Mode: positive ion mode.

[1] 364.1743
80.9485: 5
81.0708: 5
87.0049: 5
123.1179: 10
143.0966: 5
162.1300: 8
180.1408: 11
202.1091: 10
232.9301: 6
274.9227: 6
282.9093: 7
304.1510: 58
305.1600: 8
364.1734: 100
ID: Best ion formula, uncertain: C17H27NNaO6+. A better scan would help confirm this. RT 4.3 min.
Annotated peaks: 364.1734 C17H27NNaO6+ precursor; 305.1600 C15H24NNaO4+•; 304.1510 C15H23NNaO4+ loss of C2H4O2; 123.1179 C9H15+; 87.0049 CH4NaO3+; 81.0708 C6H9+

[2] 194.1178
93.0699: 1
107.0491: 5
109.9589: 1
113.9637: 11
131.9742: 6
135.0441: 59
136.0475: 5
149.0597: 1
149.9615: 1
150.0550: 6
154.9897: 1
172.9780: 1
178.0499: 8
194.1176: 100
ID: Best ion formula, uncertain: C11H16NO2+. RT 4.3 min.
Annotated peaks: 194.1176 C11H16NO2+ precursor; 150.0550 C8H8NO2+ loss of C3H8; 135.0441 C8H7O2+ loss of C3H9N; 107.0491 C7H7O+ loss of C4H9NO

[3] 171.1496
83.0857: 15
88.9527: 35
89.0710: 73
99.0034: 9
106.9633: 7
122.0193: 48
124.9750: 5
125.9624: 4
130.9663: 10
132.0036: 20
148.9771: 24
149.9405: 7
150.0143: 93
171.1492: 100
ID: Best ion formula, uncertain: C9H19N2O+. This spectrum alone may not be enough to confirm it. Much of the strong signal is not assigned to this ion. RT 4.3 min.

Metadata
Species: Zea mays
Acquired on: Q-Exactive
Preparation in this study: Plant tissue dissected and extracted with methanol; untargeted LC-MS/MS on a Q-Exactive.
Extract: methanol
Material: corn plant tissue
Treatment: untreated control
Title: Corn-Bacillus Interaction V
